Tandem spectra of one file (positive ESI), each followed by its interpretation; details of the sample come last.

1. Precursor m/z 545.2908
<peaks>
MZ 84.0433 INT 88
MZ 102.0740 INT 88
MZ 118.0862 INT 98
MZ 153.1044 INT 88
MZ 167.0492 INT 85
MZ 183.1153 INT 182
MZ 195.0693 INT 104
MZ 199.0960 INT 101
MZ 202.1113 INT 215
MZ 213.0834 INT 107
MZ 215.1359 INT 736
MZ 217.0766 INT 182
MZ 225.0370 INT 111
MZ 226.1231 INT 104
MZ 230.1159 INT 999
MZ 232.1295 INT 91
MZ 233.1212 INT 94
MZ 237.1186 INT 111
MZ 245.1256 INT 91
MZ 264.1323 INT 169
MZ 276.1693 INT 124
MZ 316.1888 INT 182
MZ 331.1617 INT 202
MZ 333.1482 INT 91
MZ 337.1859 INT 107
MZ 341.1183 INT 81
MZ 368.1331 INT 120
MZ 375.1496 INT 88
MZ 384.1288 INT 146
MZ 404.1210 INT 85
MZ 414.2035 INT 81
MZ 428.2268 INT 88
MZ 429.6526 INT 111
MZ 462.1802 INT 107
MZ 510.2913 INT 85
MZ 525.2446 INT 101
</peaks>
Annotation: Ion C23H41N6O9+, likely [M+H]+ of C23H40N6O9; structure open. A better scan would help confirm this. Retention time: 110 s.
Fragment ions: 84.0433 C4H6NO+ | 118.0862 C5H12NO2+ | 167.0492 C12H7O+ | 183.1153 C14H15+ | 213.0834 C4H13N4O6+ | 226.1231 C15H16NO+ | 232.1295 C9H18N3O4+ | 237.1186 C7H17N4O5+ | 331.1617 C13H23N4O6+ | 341.1183 C12H17N6O6+ | 368.1331 C17H22NO8+ | 375.1496 C14H23N4O8+ | 384.1288 C17H22NO9+ | 414.2035 C22H28N3O5+

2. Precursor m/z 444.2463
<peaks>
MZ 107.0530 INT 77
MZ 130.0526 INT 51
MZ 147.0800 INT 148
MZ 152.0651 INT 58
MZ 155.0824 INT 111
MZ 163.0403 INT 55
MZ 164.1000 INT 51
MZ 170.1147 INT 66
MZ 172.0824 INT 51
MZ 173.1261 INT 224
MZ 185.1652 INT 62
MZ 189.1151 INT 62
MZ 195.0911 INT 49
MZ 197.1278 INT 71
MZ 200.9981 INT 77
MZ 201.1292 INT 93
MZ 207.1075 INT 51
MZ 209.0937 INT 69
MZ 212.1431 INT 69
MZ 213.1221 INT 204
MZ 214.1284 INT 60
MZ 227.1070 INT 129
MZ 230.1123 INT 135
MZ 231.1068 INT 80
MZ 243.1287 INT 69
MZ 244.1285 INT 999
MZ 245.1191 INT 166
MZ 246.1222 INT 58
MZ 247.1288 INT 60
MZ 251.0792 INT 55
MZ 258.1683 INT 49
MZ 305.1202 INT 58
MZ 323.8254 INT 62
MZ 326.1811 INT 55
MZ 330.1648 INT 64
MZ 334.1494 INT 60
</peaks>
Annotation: Ion C19H34N5O7+, likely [M+H]+ of C19H33N5O7; structure open. A better scan would help confirm this. Retention time: 113 s.
Fragment ions: 147.0800 C10H11O+ | 152.0651 C3H10N3O4+ | 155.0824 C7H11N2O2+ | 163.0403 C9H7O3+ | 172.0824 C5H10N5O2+ | 185.1652 C10H21N2O+ | 195.0911 C13H11N2+ | 197.1278 C10H17N2O2+ | 201.1292 C14H17O+ | 207.1075 C6H15N4O4+ | 212.1431 C15H18N+ | 213.1221 C10H17N2O3+ | 227.1070 C15H15O2+ | 230.1123 C9H16N3O4+ | 231.1068 C8H15N4O4+ | 243.1287 C6H19N4O6+ | 244.1285 C10H18N3O4+ | 247.1288 C10H19N2O5+ | 258.1683 C13H24NO4+ | 326.1811 C14H24N5O4+ | 330.1648 C14H24N3O6+
Possible structures for C19H33N5O7 [M+H]+ (probability): CC(C)C(NC(=O)C(N)C(C)O)C(=O)N1CCCC1C(=O)NC(CCC(N)=O)C(=O)O (in silico) 7% | CCC(C)C(NC(=O)C(N)CO)C(=O)N1CCCC1C(=O)NC(CCC(N)=O)C(=O)O (in silico) 5% | other 88%

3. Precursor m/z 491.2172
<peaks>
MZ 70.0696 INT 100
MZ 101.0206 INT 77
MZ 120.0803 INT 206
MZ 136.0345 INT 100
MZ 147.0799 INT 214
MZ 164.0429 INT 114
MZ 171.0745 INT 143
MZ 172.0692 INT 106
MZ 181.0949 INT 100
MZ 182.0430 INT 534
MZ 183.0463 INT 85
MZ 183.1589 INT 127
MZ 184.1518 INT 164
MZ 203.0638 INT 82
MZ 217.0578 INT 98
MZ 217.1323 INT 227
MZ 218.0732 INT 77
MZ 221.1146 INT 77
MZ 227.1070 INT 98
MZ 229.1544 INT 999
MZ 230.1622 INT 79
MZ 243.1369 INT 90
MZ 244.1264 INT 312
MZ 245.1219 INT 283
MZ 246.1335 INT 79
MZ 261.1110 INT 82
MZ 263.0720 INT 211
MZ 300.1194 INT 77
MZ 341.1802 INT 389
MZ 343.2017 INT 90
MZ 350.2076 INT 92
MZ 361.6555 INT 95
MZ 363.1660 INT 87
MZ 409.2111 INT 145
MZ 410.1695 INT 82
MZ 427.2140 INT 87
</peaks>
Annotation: Ion C20H35N4O8S+, likely [M+H]+ of C20H34N4O8S; structure open. Likely class: Polypeptides. A better scan would help confirm this. Retention time: 113 s.
Fragment ions: 120.0803 C8H10N+ | 147.0799 C10H11O+ | 171.0745 C7H11N2O3+ | 183.1589 C9H19N4+ | 217.1323 C13H17N2O+ | 229.1544 C11H21N2O3+ | 243.1369 C16H19O2+ | 244.1264 C10H18N3O4+

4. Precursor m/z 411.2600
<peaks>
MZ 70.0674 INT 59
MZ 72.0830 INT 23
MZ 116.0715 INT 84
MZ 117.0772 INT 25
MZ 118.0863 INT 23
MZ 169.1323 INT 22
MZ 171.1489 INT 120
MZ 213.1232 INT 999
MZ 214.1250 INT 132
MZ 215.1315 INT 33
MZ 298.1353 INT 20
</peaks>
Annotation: [M+H]+ of C20H34N4O5; probably CC(C)C(N)C(=O)NC(C(=O)N1CCCC1C(=O)N1CCCC1C(=O)O)C(C)C or a near isomer. Likely class: Polypeptides. Retention time: 115 s.
Fragment ions: 116.0715 C5H10NO2+ | 171.1489 C9H19N2O+ | 213.1232 C10H17N2O3+
Possible structures for C20H34N4O5 [M+H]+ (probability): CC(C)C(N)C(=O)NC(C(=O)N1CCCC1C(=O)N1CCCC1C(=O)O)C(C)C 73% | other 27%

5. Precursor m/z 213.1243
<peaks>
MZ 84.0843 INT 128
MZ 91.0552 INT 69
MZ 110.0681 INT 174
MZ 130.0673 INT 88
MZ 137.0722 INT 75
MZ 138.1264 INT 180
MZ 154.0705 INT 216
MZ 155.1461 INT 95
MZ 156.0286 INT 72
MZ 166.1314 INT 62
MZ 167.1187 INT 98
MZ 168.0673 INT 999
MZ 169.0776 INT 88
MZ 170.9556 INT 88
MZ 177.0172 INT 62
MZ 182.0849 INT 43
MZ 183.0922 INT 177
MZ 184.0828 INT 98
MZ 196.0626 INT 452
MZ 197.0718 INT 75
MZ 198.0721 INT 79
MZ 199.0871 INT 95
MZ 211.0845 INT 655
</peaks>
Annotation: Best ion formula, uncertain: C10H17N2O3+. May be an in-source fragment. Much of the strong signal is not assigned to this ion. Retention time: 116 s.

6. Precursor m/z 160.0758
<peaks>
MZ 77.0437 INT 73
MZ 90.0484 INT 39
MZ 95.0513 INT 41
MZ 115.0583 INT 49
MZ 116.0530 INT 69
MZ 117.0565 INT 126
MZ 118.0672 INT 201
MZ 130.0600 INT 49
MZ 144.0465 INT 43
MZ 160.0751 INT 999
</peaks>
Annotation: Ion C10H10NO+, likely [M+H]+ of C10H9NO; structure open. Retention time: 118 s.

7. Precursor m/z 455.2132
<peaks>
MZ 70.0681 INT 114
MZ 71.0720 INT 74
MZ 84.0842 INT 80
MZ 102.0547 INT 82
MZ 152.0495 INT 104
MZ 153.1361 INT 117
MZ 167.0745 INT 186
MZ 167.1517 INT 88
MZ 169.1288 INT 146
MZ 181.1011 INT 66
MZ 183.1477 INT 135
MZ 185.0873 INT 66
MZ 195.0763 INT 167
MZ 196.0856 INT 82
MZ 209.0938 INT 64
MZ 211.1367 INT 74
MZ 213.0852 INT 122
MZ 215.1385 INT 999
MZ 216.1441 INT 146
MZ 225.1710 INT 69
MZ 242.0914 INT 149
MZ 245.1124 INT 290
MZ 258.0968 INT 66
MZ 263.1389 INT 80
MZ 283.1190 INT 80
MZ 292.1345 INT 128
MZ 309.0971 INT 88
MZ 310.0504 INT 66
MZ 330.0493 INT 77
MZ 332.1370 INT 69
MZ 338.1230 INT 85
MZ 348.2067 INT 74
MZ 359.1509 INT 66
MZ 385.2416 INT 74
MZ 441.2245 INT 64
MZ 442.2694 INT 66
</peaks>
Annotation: Ion C20H31N4O8+, likely [M+H]+ of C20H30N4O8; structure open. A better scan would help confirm this. Retention time: 120 s.
Fragment ions: 102.0547 C4H8NO2+ | 152.0495 C11H6N+ | 181.1011 C14H13+ | 183.1477 C10H19N2O+ | 195.0763 C9H11N2O3+ | 196.0856 C12H10N3+ | 215.1385 C10H19N2O3+ | 225.1710 C11H21N4O+ | 242.0914 C13H12N3O2+ | 245.1124 C10H17N2O5+ | 258.0968 C11H16NO6+ | 263.1389 C14H19N2O3+ | 283.1190 C14H19O6+ | 292.1345 C19H18NO2+ | 309.0971 C15H17O7+ | 338.1230 C16H20NO7+
Possible structures for C20H30N4O8 [M+H]+ (probability): CC(C)C(NC(=O)C1CCCN1C(=O)C(CCC(=O)O)NC(=O)C1CCC(=O)N1)C(=O)O (in silico) 13% | other 87%

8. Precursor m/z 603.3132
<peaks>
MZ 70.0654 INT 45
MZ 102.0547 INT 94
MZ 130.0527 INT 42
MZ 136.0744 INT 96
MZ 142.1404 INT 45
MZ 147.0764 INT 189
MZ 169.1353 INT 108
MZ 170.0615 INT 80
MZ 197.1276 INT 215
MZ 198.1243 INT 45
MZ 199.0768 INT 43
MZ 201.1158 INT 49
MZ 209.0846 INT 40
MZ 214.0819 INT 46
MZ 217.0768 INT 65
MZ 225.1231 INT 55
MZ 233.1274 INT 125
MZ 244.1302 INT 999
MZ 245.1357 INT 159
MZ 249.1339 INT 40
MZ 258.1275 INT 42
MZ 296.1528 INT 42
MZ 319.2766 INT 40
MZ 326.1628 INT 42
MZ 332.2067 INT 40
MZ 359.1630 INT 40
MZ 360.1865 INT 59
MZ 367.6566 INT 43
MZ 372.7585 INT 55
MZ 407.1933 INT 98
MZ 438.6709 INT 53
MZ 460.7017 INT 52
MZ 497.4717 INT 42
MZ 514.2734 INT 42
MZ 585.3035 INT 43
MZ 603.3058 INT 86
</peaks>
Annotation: Ion C29H43N6O8+, likely [M+H]+ of C29H42N6O8; structure open. Retention time: 120 s.
Fragment ions: 70.0654 C4H8N+ | 102.0547 C4H8NO2+ | 147.0764 C5H11N2O3+ | 169.1353 C9H17N2O+ | 170.0615 C11H8NO+ | 197.1276 C10H17N2O2+ | 198.1243 C9H16N3O2+ | 214.0819 C8H12N3O4+ | 225.1231 C11H17N2O3+ | 233.1274 C13H17N2O2+ | 296.1528 C16H18N5O+ | 319.2766 C20H35N2O+ | 360.1865 C14H26N5O6+ | 585.3035 C29H41N6O7+
Possible structures for C29H42N6O8 [M+H]+ (probability): CC(C)C(N)C(=O)N1CCCC1C(=O)NC(Cc1ccc(O)cc1)C(=O)N1CCCC1C(=O)NC(CCC(N)=O)C(=O)O 38% | CC(C)C(NC(=O)C1CCCN1)C(=O)NC(Cc1ccc(O)cc1)C(=O)NC(CCC(N)=O)C(=O)N1CCCC1C(=O)O (in silico) 5% | other 57%

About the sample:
Species: Pseudomonas aeruginosa
Mass spectrometer: microTOF LC
Run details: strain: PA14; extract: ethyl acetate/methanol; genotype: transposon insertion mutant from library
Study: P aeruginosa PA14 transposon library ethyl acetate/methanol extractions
Keywords: proteomics
